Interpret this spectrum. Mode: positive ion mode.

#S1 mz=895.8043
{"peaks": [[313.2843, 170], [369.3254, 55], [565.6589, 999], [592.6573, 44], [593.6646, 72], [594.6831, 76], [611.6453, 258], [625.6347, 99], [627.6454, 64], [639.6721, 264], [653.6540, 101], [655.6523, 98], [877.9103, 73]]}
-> Ion formula C59H107O5+; adduct and structure open. This scan alone may not settle the call. Much of the strong signal is not assigned to this ion. RT 72.4 min.

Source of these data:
Species: Homo sapiens
Instrument: LTQ Orbitrap Velos
Preparation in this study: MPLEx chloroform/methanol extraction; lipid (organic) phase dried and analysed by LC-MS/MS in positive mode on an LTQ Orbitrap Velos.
Method: lipidomics, positive mode
Treatment: MERS-CoV delta4b mutant infection
Material: Calu-3 2B4 cells
Time: 3 hours
Study: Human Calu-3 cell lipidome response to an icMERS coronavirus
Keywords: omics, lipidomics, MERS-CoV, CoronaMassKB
